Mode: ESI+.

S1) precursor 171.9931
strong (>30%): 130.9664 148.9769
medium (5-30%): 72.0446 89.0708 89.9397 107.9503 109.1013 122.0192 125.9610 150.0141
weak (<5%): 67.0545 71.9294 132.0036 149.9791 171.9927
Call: Reads as inorganic or metal-containing ion. Observed at 239 s.

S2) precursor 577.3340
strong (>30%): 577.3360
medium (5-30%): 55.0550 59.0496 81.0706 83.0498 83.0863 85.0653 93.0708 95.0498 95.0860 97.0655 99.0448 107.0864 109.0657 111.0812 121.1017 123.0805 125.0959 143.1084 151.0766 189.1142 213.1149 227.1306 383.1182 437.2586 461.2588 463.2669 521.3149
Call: Low-mass fragments fit 121.1017 C9H13+, 109.0657 C7H9O+, 107.0864 C8H11+, 95.0860 C7H11+, 93.0708 C7H9+, 83.0863 C6H11+, 81.0706 C6H9+, 59.0496 C3H7O+, 55.0550 C4H7+. Observed at 240 s.

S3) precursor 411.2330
strong (>30%): 411.2347 [C22H35O7+ precursor]
medium (5-30%): 71.0499 [C4H7O+] 81.0700 [C6H9+] 83.0491 [C5H7O+] 85.0655 [C5H9O+] 93.0698 [C7H9+] 95.0500 [C6H7O+] 95.0854 [C7H11+] 99.0440 [C5H7O2+] 99.0813 [C6H11O+] 107.0854 [C8H11+] 109.0648 [C7H9O+] 109.1022 [C8H13+] 111.0814 [C7H11O+] 119.0866 [C9H11+] 121.1013 [C9H13+] 123.0806 125.0961 127.0769 127.1117 [C8H15O+] 133.1028 135.0819 149.0961 [C10H13O+] 151.1131 155.1066 [C9H15O2+] 161.0979 165.0932 195.1025 [C11H15O3+]
Call: The ion is C22H35O7+. A better scan would help confirm this. Observed at 240 s.

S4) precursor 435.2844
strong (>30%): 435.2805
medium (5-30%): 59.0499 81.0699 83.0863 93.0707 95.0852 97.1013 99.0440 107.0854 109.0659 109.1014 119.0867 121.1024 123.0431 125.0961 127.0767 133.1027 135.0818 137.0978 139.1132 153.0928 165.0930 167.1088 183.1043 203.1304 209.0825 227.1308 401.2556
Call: Low-mass fragments fit 127.0767 C7H11O2+, 121.1024 C9H13+, 109.1014 C8H13+, 109.0659 C7H9O+, 107.0854 C8H11+, 97.1013 C7H13+, 93.0707 C7H9+, 83.0863 C6H11+, 81.0699 C6H9+, 59.0499 C3H7O+. Formula candidates: C24H39N2O5+ (87% of fragment height). Observed at 241 s.

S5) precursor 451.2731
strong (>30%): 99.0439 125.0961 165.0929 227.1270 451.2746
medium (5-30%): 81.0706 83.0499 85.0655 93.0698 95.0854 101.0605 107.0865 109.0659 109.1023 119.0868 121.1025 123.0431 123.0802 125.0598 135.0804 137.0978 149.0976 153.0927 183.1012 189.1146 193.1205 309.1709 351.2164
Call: Low-mass fragments fit 121.1025 C9H13+, 109.1023 C8H13+, 109.0659 C7H9O+, 107.0865 C8H11+, 101.0605 C5H9O2+, 95.0854 C7H11+, 93.0698 C7H9+, 81.0706 C6H9+. Observed at 241 s.

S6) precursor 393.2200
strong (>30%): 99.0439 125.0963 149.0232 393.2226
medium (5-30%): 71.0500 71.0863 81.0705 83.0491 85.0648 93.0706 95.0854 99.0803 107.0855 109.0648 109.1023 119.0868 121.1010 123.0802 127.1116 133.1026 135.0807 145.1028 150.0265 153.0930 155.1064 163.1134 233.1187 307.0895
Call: Low-mass fragments fit 121.1010 C9H13+, 109.1023 C8H13+, 107.0855 C8H11+, 95.0854 C7H11+, 93.0706 C7H9+, 81.0705 C6H9+, 71.0863 C5H11+, 71.0500 C4H7O+. Observed at 242 s.

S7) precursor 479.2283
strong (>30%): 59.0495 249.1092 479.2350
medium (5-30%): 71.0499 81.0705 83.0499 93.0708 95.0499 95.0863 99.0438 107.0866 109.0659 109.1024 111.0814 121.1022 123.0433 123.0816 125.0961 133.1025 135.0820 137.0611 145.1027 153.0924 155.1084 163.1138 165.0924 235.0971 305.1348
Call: Low-mass fragments fit 121.1022 C9H13+, 111.0814 C7H11O+, 109.1024 C8H13+, 109.0659 C7H9O+, 107.0866 C8H11+, 95.0863 C7H11+, 93.0708 C7H9+, 81.0705 C6H9+, 59.0495 C3H7O+. Observed at 242 s.

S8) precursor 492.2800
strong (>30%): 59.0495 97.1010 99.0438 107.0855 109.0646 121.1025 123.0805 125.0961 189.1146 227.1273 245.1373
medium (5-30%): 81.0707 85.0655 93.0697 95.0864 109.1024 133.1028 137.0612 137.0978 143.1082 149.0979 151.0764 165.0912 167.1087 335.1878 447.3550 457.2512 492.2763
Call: Low-mass fragments fit 121.1025 C9H13+, 109.1024 C8H13+, 107.0855 C8H11+, 97.1010 C7H13+, 95.0864 C7H11+, 93.0697 C7H9+, 81.0707 C6H9+, 59.0495 C3H7O+. Observed at 243 s.

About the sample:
Source: Homo sapiens
Acquired on: Q Exactive
Preparation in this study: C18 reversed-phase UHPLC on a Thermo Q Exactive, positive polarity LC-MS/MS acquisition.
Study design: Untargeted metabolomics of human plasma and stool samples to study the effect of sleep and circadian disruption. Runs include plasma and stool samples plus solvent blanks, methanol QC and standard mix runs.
Method: C18 RP-UHPLC, positive mode, Q Exactive
Material: feces
Dataset: ONR HumanStudy
Keywords: Sleep
Accession: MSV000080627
